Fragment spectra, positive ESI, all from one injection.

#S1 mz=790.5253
86.097 = 17 "C5H12N+"
125.000 = 11 "C2H6O4P+"
184.074 = 100 "C5H15NO4P+"
185.077 = 16
186.078 = 7
367.337 = 4 "C27H43+"
385.346 = 7 "C27H45O+"
ID: Ion formula probably C41H77NO11P+. Retention time: 14.7 min.
Candidates for C41H77NO11P [M+H]+, with the chance of each: CCCCCCCCCCCCCCC(=O)OCC(COP(=O)(O)OCC[N+](C)(C)C)OC(=O)CC=CCC1C(O)CC(O)C1C=CC(O)CCCCC 10% | CCCCCCCCCCCCCCC(=O)OC(COC(=O)CC=CCC1C(O)CC(O)C1C=CC(O)CCCCC)COP(=O)(O)OCC[N+](C)(C)C 8% | CCCCCCCCCCCCCCCC(=O)OCC(COP(=O)(O)OCC[N+](C)(C)C)OC(=O)CCCCCCCC(C=CC=O)OC1CCCCO1 5% | not listed 77%

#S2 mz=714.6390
57.071 = 8 "C4H9+"
67.055 = 7 "C5H7+"
69.071 = 5 "C5H9+"
71.086 = 9 "C5H11+"
81.071 = 15 "C6H9+"
83.086 = 7 "C6H11+"
85.102 = 5 "C6H13+"
91.932 = 11
93.070 = 5 "C7H9+"
95.086 = 21 "C7H11+"
97.102 = 6 "C7H13+"
107.086 = 5 "C8H11+"
109.102 = 15 "C8H13+"
111.117 = 5 "C8H15+"
121.102 = 6 "C9H13+"
123.117 = 7 "C9H15+"
133.102 = 6 "C10H13+"
135.117 = 13 "C10H15+"
147.117 = 18 "C11H15+"
149.133 = 8 "C11H17+"
161.133 = 17 "C12H17+"
175.149 = 6 "C13H19+"
215.179 = 5 "C16H23+"
243.212 = 5 "C18H27+"
341.306 = 9 "C21H41O3+"
369.352 = 100 "C27H45+"
370.356 = 15
679.588 = 7
ID: Ion formula probably C46H84NO4+. Retention time: 14.8 min.

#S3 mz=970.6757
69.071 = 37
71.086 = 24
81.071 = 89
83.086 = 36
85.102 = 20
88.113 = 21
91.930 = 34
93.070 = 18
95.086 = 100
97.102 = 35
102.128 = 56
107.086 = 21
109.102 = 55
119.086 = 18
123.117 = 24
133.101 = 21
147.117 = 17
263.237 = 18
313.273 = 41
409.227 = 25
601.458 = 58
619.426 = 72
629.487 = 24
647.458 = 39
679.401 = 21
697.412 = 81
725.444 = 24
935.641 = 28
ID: Losses from the precursor: H2O + NH3 to 935.641. Low-mass fragments fit 119.086 C9H11+, 109.102 C8H13+, 107.086 C8H11+, 102.128 C6H16N+, 97.102 C7H13+, 95.086 C7H11+, 93.070 C7H9+, 88.113 C5H14N+, 85.102 C6H13+, 83.086 C6H11+, 81.071 C6H9+, 71.086 C5H11+, 69.071 C5H9+. No formula scored well. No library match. Retention time: 14.8 min.

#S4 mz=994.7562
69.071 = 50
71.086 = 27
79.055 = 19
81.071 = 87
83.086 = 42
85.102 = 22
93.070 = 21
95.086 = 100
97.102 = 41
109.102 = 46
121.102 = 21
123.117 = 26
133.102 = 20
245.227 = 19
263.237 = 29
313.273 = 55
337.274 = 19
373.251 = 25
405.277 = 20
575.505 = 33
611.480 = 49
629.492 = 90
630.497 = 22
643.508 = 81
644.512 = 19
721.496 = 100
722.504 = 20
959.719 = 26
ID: Losses from the precursor: H2O + NH3 to 959.719. Low-mass fragments fit 133.102 C10H13+, 123.117 C9H15+, 121.102 C9H13+, 109.102 C8H13+, 97.102 C7H13+, 95.086 C7H11+, 93.070 C7H9+, 85.102 C6H13+, 83.086 C6H11+, 81.071 C6H9+, 79.055 C6H7+, 71.086 C5H11+, 69.071 C5H9+. No formula scored well. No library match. Retention time: 14.7 min.

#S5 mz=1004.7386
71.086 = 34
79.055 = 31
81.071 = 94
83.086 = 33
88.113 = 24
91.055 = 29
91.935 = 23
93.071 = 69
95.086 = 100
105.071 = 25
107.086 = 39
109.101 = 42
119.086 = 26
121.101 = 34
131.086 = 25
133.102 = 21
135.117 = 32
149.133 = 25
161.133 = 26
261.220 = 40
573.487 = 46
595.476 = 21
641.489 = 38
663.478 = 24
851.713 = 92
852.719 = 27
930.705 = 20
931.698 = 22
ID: Low-mass fragments fit 161.133 C12H17+, 149.133 C11H17+, 135.117 C10H15+, 133.102 C10H13+, 131.086 C10H11+, 121.101 C9H13+, 119.086 C9H11+, 109.101 C8H13+, 107.086 C8H11+, 105.071 C8H9+, 95.086 C7H11+, 93.071 C7H9+, 91.055 C7H7+, 88.113 C5H14N+, 83.086 C6H11+, 81.071 C6H9+, 79.055 C6H7+, 71.086 C5H11+. Often a marker: 91.055 (benzyl or tropylium); isomers are possible. No formula scored well. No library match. Retention time: 14.7 min.

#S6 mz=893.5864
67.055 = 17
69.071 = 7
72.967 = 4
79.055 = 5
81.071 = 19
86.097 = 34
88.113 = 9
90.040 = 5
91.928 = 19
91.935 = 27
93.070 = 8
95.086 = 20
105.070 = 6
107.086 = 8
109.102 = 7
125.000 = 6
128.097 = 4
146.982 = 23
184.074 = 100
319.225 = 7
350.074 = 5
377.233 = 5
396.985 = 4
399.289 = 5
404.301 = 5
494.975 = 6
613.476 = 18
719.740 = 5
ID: Low-mass fragments fit 109.102 C8H13+, 107.086 C8H11+, 105.070 C8H9+, 95.086 C7H11+, 93.070 C7H9+, 88.113 C5H14N+, 86.097 C5H12N+, 81.071 C6H9+, 79.055 C6H7+, 69.071 C5H9+, 67.055 C5H7+. No formula scored well. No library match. Retention time: 14.7 min.

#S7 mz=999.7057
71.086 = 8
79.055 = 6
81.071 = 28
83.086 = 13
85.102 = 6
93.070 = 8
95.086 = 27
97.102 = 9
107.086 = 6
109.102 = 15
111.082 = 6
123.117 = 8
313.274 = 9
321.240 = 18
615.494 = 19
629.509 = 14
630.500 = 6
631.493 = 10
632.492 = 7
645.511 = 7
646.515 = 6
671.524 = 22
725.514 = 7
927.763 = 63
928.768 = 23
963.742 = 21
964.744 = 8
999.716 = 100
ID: Low-mass fragments fit 123.117 C9H15+, 111.082 C7H11O+, 109.102 C8H13+, 107.086 C8H11+, 97.102 C7H13+, 95.086 C7H11+, 93.070 C7H9+, 85.102 C6H13+, 83.086 C6H11+, 81.071 C6H9+, 79.055 C6H7+, 71.086 C5H11+. No formula scored well. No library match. Retention time: 14.8 min.

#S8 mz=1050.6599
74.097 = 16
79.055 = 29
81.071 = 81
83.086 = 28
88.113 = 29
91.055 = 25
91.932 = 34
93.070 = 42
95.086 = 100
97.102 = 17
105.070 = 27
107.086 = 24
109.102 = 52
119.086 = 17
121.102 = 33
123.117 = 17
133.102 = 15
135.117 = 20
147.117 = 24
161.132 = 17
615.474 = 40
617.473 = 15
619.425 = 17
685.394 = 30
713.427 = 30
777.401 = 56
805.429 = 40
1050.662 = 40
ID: Low-mass fragments fit 133.102 C10H13+, 123.117 C9H15+, 121.102 C9H13+, 119.086 C9H11+, 109.102 C8H13+, 107.086 C8H11+, 105.070 C8H9+, 97.102 C7H13+, 95.086 C7H11+, 93.070 C7H9+, 91.055 C7H7+, 88.113 C5H14N+, 83.086 C6H11+, 81.071 C6H9+, 79.055 C6H7+, 74.097 C4H12N+. Often a marker: 91.055 (benzyl or tropylium); isomers are possible. No formula scored well. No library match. Retention time: 14.8 min.

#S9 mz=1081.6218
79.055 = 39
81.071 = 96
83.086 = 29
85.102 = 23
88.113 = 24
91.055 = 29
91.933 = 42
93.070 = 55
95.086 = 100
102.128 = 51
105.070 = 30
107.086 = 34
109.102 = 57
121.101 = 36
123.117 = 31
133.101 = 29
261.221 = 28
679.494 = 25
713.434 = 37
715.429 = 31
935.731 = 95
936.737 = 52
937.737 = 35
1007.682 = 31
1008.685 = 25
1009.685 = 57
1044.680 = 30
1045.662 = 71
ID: Low-mass fragments fit 123.117 C9H15+, 121.101 C9H13+, 109.102 C8H13+, 107.086 C8H11+, 105.070 C8H9+, 102.128 C6H16N+, 95.086 C7H11+, 93.070 C7H9+, 91.055 C7H7+, 88.113 C5H14N+, 85.102 C6H13+, 83.086 C6H11+, 81.071 C6H9+, 79.055 C6H7+. Often a marker: 91.055 (benzyl or tropylium); isomers are possible. No formula scored well. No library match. Retention time: 14.8 min.

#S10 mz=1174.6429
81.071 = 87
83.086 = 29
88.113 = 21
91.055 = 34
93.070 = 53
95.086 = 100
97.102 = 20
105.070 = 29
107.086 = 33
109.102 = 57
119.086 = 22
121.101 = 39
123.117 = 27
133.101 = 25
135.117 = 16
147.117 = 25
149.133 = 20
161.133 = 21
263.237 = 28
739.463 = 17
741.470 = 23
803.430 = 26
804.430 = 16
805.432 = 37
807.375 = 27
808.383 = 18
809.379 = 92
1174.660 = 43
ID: Low-mass fragments fit 121.101 C9H13+, 119.086 C9H11+, 109.102 C8H13+, 107.086 C8H11+, 105.070 C8H9+, 97.102 C7H13+, 95.086 C7H11+, 93.070 C7H9+, 91.055 C7H7+, 88.113 C5H14N+, 83.086 C6H11+, 81.071 C6H9+. Often a marker: 91.055 (benzyl or tropylium); isomers are possible. No formula scored well. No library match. Retention time: 14.8 min.

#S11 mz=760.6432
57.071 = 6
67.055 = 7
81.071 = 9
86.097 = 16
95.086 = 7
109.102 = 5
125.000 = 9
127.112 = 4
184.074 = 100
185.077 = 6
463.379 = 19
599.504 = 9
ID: Low-mass fragments fit 95.086 C7H11+, 86.097 C5H12N+, 81.071 C6H9+, 67.055 C5H7+, 57.071 C4H9+. No formula scored well. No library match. Retention time: 14.7 min.

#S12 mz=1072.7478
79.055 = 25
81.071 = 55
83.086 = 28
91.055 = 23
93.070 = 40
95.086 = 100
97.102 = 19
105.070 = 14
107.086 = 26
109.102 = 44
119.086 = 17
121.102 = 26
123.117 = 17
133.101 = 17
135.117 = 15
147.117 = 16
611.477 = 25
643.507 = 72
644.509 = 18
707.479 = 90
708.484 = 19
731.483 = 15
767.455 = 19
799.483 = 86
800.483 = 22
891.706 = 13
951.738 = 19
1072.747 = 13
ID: Low-mass fragments fit 123.117 C9H15+, 121.102 C9H13+, 119.086 C9H11+, 109.102 C8H13+, 107.086 C8H11+, 105.070 C8H9+, 97.102 C7H13+, 95.086 C7H11+, 93.070 C7H9+, 91.055 C7H7+, 83.086 C6H11+, 81.071 C6H9+, 79.055 C6H7+. Often a marker: 91.055 (benzyl or tropylium); isomers are possible. No formula scored well. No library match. Retention time: 14.8 min.

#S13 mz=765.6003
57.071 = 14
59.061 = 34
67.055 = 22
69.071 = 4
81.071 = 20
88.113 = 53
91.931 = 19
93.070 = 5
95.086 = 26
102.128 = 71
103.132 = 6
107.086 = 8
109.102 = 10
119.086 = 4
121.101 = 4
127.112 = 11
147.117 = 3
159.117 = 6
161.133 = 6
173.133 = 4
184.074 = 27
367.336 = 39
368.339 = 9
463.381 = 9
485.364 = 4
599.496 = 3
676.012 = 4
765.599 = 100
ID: Low-mass fragments fit 121.101 C9H13+, 119.086 C9H11+, 109.102 C8H13+, 107.086 C8H11+, 102.128 C6H16N+, 95.086 C7H11+, 93.070 C7H9+, 88.113 C5H14N+, 81.071 C6H9+, 69.071 C5H9+, 67.055 C5H7+, 59.061 C2H7N2+, 57.071 C4H9+. No formula scored well. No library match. Retention time: 14.8 min.

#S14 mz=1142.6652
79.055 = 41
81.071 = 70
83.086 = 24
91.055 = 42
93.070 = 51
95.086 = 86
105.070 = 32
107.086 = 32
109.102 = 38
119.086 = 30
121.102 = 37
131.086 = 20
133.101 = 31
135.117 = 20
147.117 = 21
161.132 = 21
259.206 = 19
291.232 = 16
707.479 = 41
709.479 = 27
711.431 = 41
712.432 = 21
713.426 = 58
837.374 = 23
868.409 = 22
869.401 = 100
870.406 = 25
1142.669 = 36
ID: Low-mass fragments fit 121.102 C9H13+, 109.102 C8H13+, 107.086 C8H11+, 105.070 C8H9+, 95.086 C7H11+, 93.070 C7H9+, 91.055 C7H7+, 83.086 C6H11+, 81.071 C6H9+, 79.055 C6H7+. Often a marker: 91.055 (benzyl or tropylium); isomers are possible. No formula scored well. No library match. Retention time: 14.7 min.

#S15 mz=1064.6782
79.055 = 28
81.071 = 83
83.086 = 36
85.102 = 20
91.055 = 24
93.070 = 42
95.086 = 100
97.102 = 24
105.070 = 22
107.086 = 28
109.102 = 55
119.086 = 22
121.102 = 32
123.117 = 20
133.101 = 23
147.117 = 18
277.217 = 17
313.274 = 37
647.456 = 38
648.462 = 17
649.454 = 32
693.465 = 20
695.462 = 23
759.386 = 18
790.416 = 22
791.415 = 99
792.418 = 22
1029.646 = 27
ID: Losses from the precursor: H2O + NH3 to 1029.646. Low-mass fragments fit 121.102 C9H13+, 119.086 C9H11+, 109.102 C8H13+, 107.086 C8H11+, 105.070 C8H9+, 97.102 C7H13+, 95.086 C7H11+, 93.070 C7H9+, 91.055 C7H7+, 85.102 C6H13+, 83.086 C6H11+, 81.071 C6H9+, 79.055 C6H7+. Often a marker: 91.055 (benzyl or tropylium); isomers are possible. No formula scored well. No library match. Retention time: 14.7 min.

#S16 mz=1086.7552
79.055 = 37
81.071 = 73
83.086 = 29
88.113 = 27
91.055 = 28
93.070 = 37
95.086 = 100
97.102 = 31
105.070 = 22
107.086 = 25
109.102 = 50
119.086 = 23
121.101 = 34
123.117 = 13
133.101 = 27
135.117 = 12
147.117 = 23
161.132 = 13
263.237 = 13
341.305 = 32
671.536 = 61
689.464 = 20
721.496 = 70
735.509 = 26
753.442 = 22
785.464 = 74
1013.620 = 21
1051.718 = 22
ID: Losses from the precursor: H2O + NH3 to 1051.718. Low-mass fragments fit 123.117 C9H15+, 119.086 C9H11+, 109.102 C8H13+, 107.086 C8H11+, 105.070 C8H9+, 97.102 C7H13+, 95.086 C7H11+, 93.070 C7H9+, 91.055 C7H7+, 88.113 C5H14N+, 83.086 C6H11+, 81.071 C6H9+, 79.055 C6H7+. Often a marker: 91.055 (benzyl or tropylium); isomers are possible. No formula scored well. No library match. Retention time: 14.7 min.

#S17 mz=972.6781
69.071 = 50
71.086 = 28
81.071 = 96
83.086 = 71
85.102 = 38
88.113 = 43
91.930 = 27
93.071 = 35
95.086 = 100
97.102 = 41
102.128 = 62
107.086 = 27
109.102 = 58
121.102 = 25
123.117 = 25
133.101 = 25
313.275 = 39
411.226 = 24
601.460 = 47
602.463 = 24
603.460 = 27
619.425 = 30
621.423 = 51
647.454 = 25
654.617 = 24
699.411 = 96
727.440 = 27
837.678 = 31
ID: Low-mass fragments fit 133.101 C10H13+, 121.102 C9H13+, 109.102 C8H13+, 107.086 C8H11+, 102.128 C6H16N+, 97.102 C7H13+, 95.086 C7H11+, 93.071 C7H9+, 88.113 C5H14N+, 85.102 C6H13+, 83.086 C6H11+, 81.071 C6H9+, 71.086 C5H11+, 69.071 C5H9+. No formula scored well. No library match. Retention time: 14.8 min.

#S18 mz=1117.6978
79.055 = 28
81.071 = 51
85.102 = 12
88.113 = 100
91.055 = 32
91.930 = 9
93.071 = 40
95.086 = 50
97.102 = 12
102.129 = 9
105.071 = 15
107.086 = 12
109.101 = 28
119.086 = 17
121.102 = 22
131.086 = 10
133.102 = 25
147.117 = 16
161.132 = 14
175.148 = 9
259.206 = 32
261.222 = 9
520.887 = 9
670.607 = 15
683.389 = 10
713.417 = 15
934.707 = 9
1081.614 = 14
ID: Low-mass fragments fit 133.102 C10H13+, 121.102 C9H13+, 119.086 C9H11+, 109.101 C8H13+, 107.086 C8H11+, 105.071 C8H9+, 102.129 C6H16N+, 97.102 C7H13+, 95.086 C7H11+, 93.071 C7H9+, 91.055 C7H7+, 88.113 C5H14N+, 85.102 C6H13+, 81.071 C6H9+, 79.055 C6H7+. Often a marker: 91.055 (benzyl or tropylium); isomers are possible. No formula scored well. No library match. Retention time: 14.7 min.

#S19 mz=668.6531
56.050 = 5 "C3H6N+"
57.071 = 11 "C4H9+"
59.061 = 9
60.045 = 100 "C2H6NO+"
67.055 = 12 "C5H7+"
71.086 = 14 "C5H11+"
81.071 = 14 "C6H9+"
82.066 = 5 "C5H8N+"
83.086 = 4 "C6H11+"
85.102 = 5 "C6H13+"
95.086 = 16 "C7H11+"
109.102 = 4 "C8H13+"
252.269 = 5 "C17H34N+"
264.269 = 64 "C18H34N+"
265.248 = 4
265.275 = 20
270.278 = 6
282.279 = 51 "C18H36NO+"
300.290 = 29 "C18H38NO2+"
311.294 = 12 "C20H39O2+"
318.300 = 13 "C18H40NO3+"
368.390 = 19 "C24H50NO+"
384.384 = 8 "C24H50NO2+"
632.631 = 10
649.635 = 5
650.644 = 82 "C42H84NO3+ loss of H2O"
651.650 = 12
668.655 = 87 "C42H86NO4+ precursor"
ID: Probably Cer 42:0;O3, C42H85NO4, as [M+H]+. Retention time: 14.8 min.

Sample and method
Source: Homo sapiens
Mass spectrometer: Q-Exactive
Preparation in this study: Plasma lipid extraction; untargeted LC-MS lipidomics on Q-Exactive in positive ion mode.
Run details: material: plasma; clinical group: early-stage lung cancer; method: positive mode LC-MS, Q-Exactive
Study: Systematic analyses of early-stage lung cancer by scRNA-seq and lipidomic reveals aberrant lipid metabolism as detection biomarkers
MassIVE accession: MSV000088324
